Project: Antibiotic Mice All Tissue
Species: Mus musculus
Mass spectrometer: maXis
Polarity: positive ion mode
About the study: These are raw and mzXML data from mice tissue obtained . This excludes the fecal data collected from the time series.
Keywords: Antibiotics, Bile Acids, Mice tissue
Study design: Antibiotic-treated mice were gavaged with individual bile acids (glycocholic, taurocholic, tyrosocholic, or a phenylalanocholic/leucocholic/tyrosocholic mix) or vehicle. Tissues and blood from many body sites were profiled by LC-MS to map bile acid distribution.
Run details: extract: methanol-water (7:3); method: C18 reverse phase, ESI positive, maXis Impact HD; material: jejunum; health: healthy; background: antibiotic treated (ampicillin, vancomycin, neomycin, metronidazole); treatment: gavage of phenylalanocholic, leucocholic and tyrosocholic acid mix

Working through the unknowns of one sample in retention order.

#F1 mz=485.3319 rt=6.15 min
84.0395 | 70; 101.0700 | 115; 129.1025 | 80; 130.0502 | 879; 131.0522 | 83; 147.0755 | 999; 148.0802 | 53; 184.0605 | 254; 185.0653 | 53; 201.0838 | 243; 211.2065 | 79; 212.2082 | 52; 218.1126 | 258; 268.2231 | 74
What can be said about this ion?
Ion C24H45N4O6+, likely [M+H]+ of C24H44N4O6; structure open. (p = 0.90).
Possible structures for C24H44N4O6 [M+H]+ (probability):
  0.49 CCCCCCCCCCCCCC(=O)NCC(=O)NC(C)C(=O)NC(CCC(N)=O)C(=O)O
  0.51 none of these
Peaks:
  101.0700 = C4H9N2O+
  129.1025 = C6H13N2O+
  130.0502 = C5H8NO3+
  147.0755 = C5H11N2O3+
  184.0605 = C8H10NO4+
  211.2065 = C14H27O+
  218.1126 = C8H16N3O4+

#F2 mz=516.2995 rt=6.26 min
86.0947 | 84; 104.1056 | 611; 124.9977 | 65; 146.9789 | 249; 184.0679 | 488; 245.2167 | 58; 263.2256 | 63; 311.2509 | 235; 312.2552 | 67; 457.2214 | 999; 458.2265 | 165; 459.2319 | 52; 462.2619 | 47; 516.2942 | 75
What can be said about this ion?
[M+H]+ of C26H45NO7S; a weak lead is Taurocholic acid, CC(CCC(=O)NCCS(=O)(=O)O)C1CCC2C3C(O)CC4CC(O)CCC4(C)C3CC(O)C12C or something close to it. A better scan would help confirm this. (p = 0.58).
Peaks:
  86.0947 = C5H12N+
  104.1056 = C5H14NO+
  457.2214 = C23H37O7S+ loss of C3H9N
  462.2619 = C26H40NO4S+ loss of 3 H2O
  516.2942 = C26H46NO7S+ (precursor)

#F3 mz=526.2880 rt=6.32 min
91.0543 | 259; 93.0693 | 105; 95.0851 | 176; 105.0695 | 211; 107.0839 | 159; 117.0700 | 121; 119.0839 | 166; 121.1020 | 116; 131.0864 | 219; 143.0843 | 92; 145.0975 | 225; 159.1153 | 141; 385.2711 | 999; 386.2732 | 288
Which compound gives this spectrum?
Ion formula C27H45NO7P+; adduct and structure open. Class: Glycerophospholipids. (p = 1.00).
Peaks:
  91.0543 = C7H7+
  93.0693 = C7H9+
  95.0851 = C7H11+
  105.0695 = C8H9+
  107.0839 = C8H11+
  117.0700 = C9H9+
  119.0839 = C9H11+
  121.1020 = C9H13+
  131.0864 = C10H11+
  143.0843 = C11H11+
  159.1153 = C12H15+

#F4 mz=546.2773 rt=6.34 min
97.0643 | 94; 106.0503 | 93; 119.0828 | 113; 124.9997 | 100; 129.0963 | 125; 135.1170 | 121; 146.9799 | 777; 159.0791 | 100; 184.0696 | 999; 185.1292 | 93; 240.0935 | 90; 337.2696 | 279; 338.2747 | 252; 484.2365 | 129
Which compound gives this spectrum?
Best ion formula, uncertain: C26H45NO9P+. A better scan would help confirm this. (p = 0.72).
Peaks:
  97.0643 = C6H9O+
  106.0503 = C3H8NO3+
  124.9997 = C2H6O4P+
  135.1170 = C10H15+
  159.0791 = C11H11O+
  337.2696 = C21H37O3+

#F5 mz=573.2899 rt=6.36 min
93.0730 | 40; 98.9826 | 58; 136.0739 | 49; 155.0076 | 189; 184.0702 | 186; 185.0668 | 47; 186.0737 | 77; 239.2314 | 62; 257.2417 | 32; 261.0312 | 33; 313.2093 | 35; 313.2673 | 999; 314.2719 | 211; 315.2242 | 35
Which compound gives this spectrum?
Best ion formula, uncertain: C30H47NaO7P+. Another ion of the same compound would help confirm this. (p = 0.67)

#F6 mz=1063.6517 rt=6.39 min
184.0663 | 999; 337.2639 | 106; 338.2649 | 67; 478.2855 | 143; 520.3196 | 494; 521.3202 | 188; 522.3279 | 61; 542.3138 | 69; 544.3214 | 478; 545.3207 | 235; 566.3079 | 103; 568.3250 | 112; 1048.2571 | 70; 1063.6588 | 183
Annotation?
Best ion formula, uncertain: C52H100N2NaO14P2+. The selected precursor is its M+2 isotope peak.

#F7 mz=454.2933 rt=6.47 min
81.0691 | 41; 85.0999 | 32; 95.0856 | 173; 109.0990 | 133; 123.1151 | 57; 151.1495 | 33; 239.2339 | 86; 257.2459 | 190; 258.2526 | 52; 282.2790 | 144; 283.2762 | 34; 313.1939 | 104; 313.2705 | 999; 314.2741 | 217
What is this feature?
Likely the lipid LPE 16:0 (C21H44NO7P, [M+H]+). (p = 0.80).
Peaks:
  81.0691 = C6H9+
  95.0856 = C7H11+
  123.1151 = C9H15+
  239.2339 = C16H31O+
  257.2459 = C16H33O2+
  282.2790 = C18H36NO+
  313.2705 = C19H37O3+

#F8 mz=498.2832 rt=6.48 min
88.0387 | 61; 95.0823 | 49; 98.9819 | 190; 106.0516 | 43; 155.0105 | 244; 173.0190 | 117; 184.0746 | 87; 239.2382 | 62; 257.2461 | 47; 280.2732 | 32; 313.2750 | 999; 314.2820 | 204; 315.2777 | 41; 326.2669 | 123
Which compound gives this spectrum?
Likely the lipid LPS 16:0 (C22H44NO9P, [M+H]+). (p = 0.74).
Peaks:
  88.0387 = C3H6NO2+
  106.0516 = C3H8NO3+
  155.0105 = C3H8O5P+
  173.0190 = C3H10O6P+
  239.2382 = C16H31O+
  257.2461 = C16H33O2+
  313.2750 = C19H37O3+
  326.2669 = C19H36NO3+

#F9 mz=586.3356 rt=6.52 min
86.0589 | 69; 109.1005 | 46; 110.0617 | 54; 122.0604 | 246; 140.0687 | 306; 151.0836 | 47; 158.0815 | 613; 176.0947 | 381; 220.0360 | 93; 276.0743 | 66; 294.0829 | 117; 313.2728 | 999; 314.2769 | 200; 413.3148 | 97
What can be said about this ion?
Best ion formula, uncertain: C26H53NO11P+. A better scan would help confirm this. (p = 0.69).
Peaks:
  86.0589 = C4H8NO+
  109.1005 = C8H13+
  110.0617 = C6H8NO+
  122.0604 = C7H8NO+
  140.0687 = C7H10NO2+
  158.0815 = C7H12NO3+
  220.0360 = C7H11NO5P+
  313.2728 = C19H37O3+
  413.3148 = C24H46O3P+

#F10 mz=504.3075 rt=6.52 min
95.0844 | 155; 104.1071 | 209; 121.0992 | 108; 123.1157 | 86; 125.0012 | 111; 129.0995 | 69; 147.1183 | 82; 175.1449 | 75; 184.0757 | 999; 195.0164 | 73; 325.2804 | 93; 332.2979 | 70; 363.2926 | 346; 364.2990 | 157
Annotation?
Best ion formula, uncertain: C25H47NO7P+. (p = 0.59).
Peaks:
  95.0844 = C7H11+
  104.1071 = C5H14NO+
  121.0992 = C9H13+
  123.1157 = C9H15+
  125.0012 = C2H6O4P+
  147.1183 = C11H15+
  184.0757 = C12H10NO+
  332.2979 = C22H38NO+
  363.2926 = C23H39O3+
  364.2990 = C19H43NO3P+

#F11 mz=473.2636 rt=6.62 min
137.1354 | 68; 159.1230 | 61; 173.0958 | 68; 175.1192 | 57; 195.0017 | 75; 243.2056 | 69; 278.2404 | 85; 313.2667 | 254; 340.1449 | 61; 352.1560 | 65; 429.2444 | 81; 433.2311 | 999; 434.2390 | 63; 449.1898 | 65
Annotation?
Best ion formula, uncertain: C22H43NaO7P+. Another ion of the same compound would help confirm this. (p = 0.77).
Peaks:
  173.0958 = C12H13O+
  195.0017 = C3H9NaO6P+

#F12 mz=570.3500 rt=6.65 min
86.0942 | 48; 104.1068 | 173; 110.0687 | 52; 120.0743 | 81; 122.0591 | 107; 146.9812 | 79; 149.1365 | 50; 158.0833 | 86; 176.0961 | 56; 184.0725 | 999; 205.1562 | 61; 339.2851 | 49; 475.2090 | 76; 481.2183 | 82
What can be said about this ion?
Best ion formula, uncertain: C30H53NO7P+. Class: Glycerophospholipids. (p = 0.80).
Peaks:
  104.1068 = C5H14NO+
  122.0591 = C7H8NO+
  184.0725 = C5H15NO4P+
  205.1562 = C14H21O+
  339.2851 = C21H39O3+

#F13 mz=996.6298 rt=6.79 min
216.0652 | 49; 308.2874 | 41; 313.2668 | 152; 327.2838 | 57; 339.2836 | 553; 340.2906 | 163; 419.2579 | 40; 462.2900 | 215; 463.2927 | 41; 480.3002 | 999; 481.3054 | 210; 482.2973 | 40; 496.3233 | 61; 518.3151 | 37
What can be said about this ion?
Best ion formula, uncertain: C48H97NNaO14P2+. Another ion of the same compound would help confirm this. (p = 0.81)

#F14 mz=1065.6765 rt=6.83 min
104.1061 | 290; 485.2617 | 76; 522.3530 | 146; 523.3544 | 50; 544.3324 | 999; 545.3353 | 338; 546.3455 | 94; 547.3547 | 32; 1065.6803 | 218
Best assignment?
Ion formula C52H104N2NaO14P2+; adduct and structure open. Some main peaks are unassigned, so the spectrum may be mixed.

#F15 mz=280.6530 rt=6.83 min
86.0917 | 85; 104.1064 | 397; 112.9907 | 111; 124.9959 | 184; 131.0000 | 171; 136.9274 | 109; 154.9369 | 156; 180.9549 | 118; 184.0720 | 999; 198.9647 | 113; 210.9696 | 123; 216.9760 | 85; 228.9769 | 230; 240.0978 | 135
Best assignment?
Reads as inorganic or metal-containing ion. A better scan would help confirm this. (p = 0.66)

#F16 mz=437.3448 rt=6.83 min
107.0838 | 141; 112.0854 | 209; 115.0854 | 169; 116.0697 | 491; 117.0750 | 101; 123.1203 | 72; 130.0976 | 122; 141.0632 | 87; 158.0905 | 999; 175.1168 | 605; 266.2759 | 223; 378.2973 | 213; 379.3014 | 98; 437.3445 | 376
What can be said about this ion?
Likely the lipid FA 18:2 amide of arginine (C24H44N4O3, [M+H]+). (p = 0.70).
Peaks:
  107.0838 = C8H11+
  112.0854 = C5H10N3+
  115.0854 = C5H11N2O+
  116.0697 = C5H10NO2+
  130.0976 = C5H12N3O+
  158.0905 = C6H12N3O2+
  175.1168 = C6H15N4O2+
  378.2973 = C23H40NO3+ loss of CH5N3
  437.3445 = C24H45N4O3+ (precursor)

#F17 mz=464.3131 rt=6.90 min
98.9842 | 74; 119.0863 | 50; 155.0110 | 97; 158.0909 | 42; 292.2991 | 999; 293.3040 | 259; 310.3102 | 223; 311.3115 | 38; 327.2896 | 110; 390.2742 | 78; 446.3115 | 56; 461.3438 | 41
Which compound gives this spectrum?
Tentatively the lipid LPE O-18:2 (C23H46NO6P, [M+H]+). A better scan would help confirm this. (p = 0.61).
Peaks:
  98.9842 = H4O4P+
  119.0863 = C9H11+
  292.2991 = C20H38N+
  310.3102 = C20H40NO+
  327.2896 = C20H39O3+
  390.2742 = C20H41NO4P+ loss of C3H6O2

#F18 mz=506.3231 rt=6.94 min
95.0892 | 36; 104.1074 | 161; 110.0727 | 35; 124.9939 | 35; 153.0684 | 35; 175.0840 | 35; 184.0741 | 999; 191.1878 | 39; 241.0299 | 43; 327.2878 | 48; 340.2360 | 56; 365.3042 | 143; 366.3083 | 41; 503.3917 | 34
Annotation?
Best ion formula, uncertain: C25H49NO7P+. Class: Glycerophospholipids. (p = 0.54).
Peaks:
  104.1074 = C5H14NO+
  327.2878 = C20H39O3+
  365.3042 = C23H41O3+

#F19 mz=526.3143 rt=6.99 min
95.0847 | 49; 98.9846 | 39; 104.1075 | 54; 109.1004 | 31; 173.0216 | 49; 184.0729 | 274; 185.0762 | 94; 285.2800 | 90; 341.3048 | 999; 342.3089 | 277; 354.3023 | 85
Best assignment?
Tentatively the lipid LPS 18:0 (C24H48NO9P, [M+H]+). (p = 0.56).
Peaks:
  95.0847 = C7H11+
  104.1075 = C5H14NO+
  184.0729 = C5H15NO4P+
  285.2800 = C18H37O2+
  341.3048 = C21H41O3+
  354.3023 = C21H40NO3+

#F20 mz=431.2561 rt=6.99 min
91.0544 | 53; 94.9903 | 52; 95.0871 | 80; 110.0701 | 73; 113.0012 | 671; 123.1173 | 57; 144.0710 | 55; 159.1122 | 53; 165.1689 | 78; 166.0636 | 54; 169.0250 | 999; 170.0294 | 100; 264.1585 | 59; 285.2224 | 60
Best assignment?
Best ion formula, uncertain: C22H40O6P+. Another ion of the same compound would help confirm this. (p = 0.62).
Peaks:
  91.0544 = C7H7+
  94.9903 = CH4O3P+
  95.0871 = C7H11+
  113.0012 = CH6O4P+
  123.1173 = C9H15+
  169.0250 = C4H10O5P+
  285.2224 = C20H29O+

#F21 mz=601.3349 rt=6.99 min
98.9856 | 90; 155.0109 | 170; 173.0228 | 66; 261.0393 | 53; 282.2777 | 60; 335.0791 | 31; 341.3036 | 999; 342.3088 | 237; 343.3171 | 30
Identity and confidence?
Likely the lipid LPI 18:0 (C27H53O12P, [M+H]+). (p = 0.76).
Peaks:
  98.9856 = H4O4P+
  341.3036 = C21H41O3+

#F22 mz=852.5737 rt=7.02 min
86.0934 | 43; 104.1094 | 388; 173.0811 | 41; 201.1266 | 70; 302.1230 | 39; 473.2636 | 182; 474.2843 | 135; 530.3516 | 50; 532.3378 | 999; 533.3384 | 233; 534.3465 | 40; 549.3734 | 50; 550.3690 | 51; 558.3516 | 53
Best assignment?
Best ion formula, uncertain: C47H83NO10P+. (p = 0.57).
Peaks:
  173.0811 = C8H13O4+
  201.1266 = C14H17O+
  473.2636 = C24H42O7P+
  532.3378 = C27H51NO7P+
  558.3516 = C29H53NO7P+

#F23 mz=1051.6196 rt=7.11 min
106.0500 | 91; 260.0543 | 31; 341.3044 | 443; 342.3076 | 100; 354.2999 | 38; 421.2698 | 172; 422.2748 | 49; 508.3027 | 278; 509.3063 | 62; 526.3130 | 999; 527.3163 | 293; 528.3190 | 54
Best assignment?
Ion formula C48H97N2O18P2+; adduct and structure open. Some main peaks are unassigned, so the spectrum may be mixed.

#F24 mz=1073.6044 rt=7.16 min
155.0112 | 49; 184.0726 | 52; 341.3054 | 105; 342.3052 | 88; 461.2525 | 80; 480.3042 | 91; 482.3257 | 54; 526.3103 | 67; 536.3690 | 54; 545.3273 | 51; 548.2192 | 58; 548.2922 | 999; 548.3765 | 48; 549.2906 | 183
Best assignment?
Best ion formula, uncertain: C48H96N2NaO18P2+. A better scan would help confirm this. Some main peaks are unassigned, so the spectrum may be mixed.

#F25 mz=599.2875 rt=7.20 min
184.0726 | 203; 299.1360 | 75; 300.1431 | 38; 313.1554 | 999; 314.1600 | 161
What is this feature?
[M+H]+ of C34H38N4O6; a weak lead is C=CC1=C(C)C(=Cc2[nH]c(Cc3[nH]c(C=C4NC(=O)C(C=C)=C4C)c(C)c3CCC(=O)OC)c(CCC(=O)O)c2C)NC1=O or something close to it. Class: Tetrapyrroles and derivatives. (p = 0.51).
Possible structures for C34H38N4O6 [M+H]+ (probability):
  0.21 C=CC1=C(C)C(=Cc2[nH]c(Cc3[nH]c(C=C4NC(=O)C(C)=C4C=C)c(C)c3CCC(=O)O)c(CCC(=O)OC)c2C)NC1=O
  0.07 C=CC1=C(C)C(=Cc2[nH]c(Cc3[nH]c(C=C4NC(=O)C(C)=C4C=C)c(C)c3CCC(=O)OC)c(CCC(=O)O)c2C)NC1=O
  0.07 C=CC1=C(C)C(=O)NC1=Cc1[nH]c(Cc2[nH]c(C=C3NC(=O)C(C)=C3C=C)c(C)c2CCC(=O)OC)c(CCC(=O)O)c1C
  0.06 COc1cc(-c2ccc(N(C)CCN(C)c3ccc(-c4cc(OC)c(C(C)=O)c(OC)c4)nc3)cn2)cc(OC)c1C(C)=O
  0.04 C=CC1=C(C)C(=Cc2[nH]c(Cc3[nH]c(C=C4NC(=O)C(C=C)=C4C)c(C)c3CCC(=O)OC)c(CCC(=O)O)c2C)NC1=O
  0.55 none of these
Peaks:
  184.0726 = C7H10N3O3+

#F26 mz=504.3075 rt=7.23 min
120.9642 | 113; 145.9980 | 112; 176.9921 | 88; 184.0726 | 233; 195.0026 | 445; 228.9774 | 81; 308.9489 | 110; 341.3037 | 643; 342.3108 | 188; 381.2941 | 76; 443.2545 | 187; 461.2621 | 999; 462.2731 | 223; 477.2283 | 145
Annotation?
Tentatively the lipid LPE 18:0 (C23H48NO7P, [M+Na]+). (p = 0.66).
Peaks:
  145.9980 = C2H6NNaO3P+
  176.9921 = C3H7NaO5P+
  195.0026 = C3H9NaO6P+
  341.3037 = C21H41O3+
  381.2941 = C21H42NaO4+
  443.2545 = C21H41NaO6P+ loss of C2H7NO
  461.2621 = C21H43NaO7P+ loss of C2H5N

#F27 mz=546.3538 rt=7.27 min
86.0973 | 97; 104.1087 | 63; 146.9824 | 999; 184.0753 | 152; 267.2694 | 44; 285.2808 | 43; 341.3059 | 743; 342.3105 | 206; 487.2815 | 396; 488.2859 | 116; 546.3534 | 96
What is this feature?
Likely the lipid LPC 18:0 (C26H54NO7P, [M+Na]+). (p = 0.78).
Peaks:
  86.0973 = C5H12N+
  104.1087 = C5H14NO+
  267.2694 = C18H35O+
  285.2808 = C18H37O2+
  341.3059 = C21H41O3+
  487.2815 = C23H45NaO7P+ loss of C3H9N
  546.3534 = C26H54NNaO7P+ (precursor)

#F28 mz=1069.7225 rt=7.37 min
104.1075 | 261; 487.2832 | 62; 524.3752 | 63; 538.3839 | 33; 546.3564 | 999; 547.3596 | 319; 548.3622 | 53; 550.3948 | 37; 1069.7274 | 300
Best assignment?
Ion formula C52H108N2NaO14P2+; adduct and structure open. Some main peaks are unassigned, so the spectrum may be mixed.

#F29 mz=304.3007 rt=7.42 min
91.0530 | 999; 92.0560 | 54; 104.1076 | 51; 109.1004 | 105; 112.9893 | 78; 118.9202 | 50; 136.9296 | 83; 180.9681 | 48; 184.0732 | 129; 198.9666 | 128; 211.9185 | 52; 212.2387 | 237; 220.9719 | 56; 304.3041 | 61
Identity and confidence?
[M]+ of C21H38N; probably Benzododecinium, CCCCCCCCCCCC[N+](C)(C)Cc1ccccc1 or a near isomer. Class: Benzene and substituted derivatives. A better scan would help confirm this. (p = 0.86).
Possible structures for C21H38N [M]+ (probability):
  0.86 Benzododecinium, CCCCCCCCCCCC[N+](C)(C)Cc1ccccc1
  0.14 none of these
Peaks:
  91.0530 = C7H7+
  109.1004 = C8H13+
  212.2387 = C14H30N+ loss of C7H8
